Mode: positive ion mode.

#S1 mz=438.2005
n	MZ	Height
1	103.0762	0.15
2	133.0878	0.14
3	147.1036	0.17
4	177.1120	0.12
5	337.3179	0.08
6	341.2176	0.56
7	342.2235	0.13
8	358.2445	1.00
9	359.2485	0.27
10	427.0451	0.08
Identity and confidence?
Losses from the precursor: SO3 to 358.2445. By mass alone: 103.0762 C5H11O2+. No formula scored well. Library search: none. RT 152 s.

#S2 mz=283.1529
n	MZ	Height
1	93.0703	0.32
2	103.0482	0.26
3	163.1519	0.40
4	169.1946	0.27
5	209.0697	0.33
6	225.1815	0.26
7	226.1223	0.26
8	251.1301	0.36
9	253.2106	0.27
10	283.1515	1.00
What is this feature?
By mass alone: 93.0703 C7H9+. No formula scored well. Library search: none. RT 161 s.

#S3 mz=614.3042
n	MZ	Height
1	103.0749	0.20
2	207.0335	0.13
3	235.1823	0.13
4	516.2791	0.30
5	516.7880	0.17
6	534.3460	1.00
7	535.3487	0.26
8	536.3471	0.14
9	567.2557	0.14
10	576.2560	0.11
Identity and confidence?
Losses from the precursor: SO3 to 534.3460. No formula scored well. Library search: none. RT 177 s.

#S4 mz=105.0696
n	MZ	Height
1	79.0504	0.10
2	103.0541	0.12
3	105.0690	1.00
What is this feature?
Ion formula C8H9+; adduct and structure open. RT 177 s.

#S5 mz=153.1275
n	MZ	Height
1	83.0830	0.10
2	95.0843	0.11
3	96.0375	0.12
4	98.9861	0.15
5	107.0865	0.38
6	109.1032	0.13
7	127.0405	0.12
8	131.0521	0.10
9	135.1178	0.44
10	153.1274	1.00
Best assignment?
Ion formula C10H17O+; adduct and structure open. RT 191 s.

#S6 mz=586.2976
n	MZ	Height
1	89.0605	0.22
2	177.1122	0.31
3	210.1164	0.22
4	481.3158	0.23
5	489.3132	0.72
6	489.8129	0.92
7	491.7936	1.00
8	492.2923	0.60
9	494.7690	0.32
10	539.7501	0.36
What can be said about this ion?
By mass alone: 89.0605 C4H9O2+. Often a marker: 89.0605 (polyethylene glycol unit); isomers are possible. No formula scored well. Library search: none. RT 194 s.

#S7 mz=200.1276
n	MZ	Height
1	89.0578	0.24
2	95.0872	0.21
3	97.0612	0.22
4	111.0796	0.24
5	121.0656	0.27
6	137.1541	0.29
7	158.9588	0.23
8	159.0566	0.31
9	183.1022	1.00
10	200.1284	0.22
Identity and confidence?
Ion formula probably C10H18NO3+. Much of the strong signal is not assigned to this ion. RT 196 s.

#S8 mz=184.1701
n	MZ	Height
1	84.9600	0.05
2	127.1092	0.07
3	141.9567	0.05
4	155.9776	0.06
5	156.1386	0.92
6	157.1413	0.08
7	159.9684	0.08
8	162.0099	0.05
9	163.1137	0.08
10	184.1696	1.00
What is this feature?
Ion C11H22NO+, likely [M+H]+ of C11H21NO; structure open. Estimated probability 0.81. RT 203 s.
Fragment ions: 156.1386: C9H18NO+; 184.1696: precursor

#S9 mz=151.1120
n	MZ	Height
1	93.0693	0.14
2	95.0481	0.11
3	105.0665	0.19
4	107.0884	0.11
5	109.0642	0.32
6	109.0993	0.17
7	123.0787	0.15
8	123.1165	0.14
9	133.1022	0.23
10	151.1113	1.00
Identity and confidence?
Ion formula C10H15O+; adduct and structure open. RT 212 s.

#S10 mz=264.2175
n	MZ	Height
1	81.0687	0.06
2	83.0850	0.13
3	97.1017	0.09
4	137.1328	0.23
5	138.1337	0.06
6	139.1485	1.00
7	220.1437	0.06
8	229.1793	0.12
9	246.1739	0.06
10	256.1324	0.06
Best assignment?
Ion formula probably C13H30NO4+. Estimated probability 0.54. RT 221 s.
Fragment ions: 81.0687: C6H9+; 83.0850: C6H11+; 97.1017: C7H13+; 137.1328: C10H17+; 139.1485: C10H19+; 229.1793: C13H25O3+

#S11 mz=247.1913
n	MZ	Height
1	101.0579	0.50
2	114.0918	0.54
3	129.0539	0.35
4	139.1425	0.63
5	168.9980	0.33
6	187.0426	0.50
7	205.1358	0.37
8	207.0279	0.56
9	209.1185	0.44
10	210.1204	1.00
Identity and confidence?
Ion formula probably C13H27O4+. Another ion of the same compound would help confirm this. Much of the strong signal is not assigned to this ion. RT 221 s.

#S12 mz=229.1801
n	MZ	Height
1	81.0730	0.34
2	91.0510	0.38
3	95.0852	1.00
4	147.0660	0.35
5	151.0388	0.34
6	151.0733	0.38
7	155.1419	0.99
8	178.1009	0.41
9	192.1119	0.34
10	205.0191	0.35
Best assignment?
Ion formula probably C13H25O3+. Much of the strong signal is not assigned to this ion. RT 221 s.

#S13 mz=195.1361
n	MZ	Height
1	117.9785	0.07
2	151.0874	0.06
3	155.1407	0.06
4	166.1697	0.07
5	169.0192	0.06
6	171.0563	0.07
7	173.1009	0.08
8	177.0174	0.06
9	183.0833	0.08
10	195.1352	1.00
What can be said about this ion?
Ion formula C10H20NaO2+; adduct and structure open. Another ion of the same compound would help confirm this. RT 222 s.

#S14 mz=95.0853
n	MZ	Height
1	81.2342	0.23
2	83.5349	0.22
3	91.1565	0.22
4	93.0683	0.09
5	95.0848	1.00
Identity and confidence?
Ion formula probably C7H11+. Possibly formed in the source. RT 227 s.

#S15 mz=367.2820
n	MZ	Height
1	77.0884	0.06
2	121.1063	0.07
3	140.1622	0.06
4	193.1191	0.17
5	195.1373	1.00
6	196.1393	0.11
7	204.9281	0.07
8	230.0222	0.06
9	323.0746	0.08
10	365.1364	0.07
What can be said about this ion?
Ion formula probably C20H40NaO4+. Another ion of the same compound would help confirm this. Estimated probability 0.88. RT 228 s.
Fragment ions: 193.1191: C10H18NaO2+; 195.1373: C12H19O2+

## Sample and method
Source given for the study: Homo sapiens
Acquired on: maXis
Material: personal beauty product
Method: UPLC-Q-TOF maXis positive mode
Dataset: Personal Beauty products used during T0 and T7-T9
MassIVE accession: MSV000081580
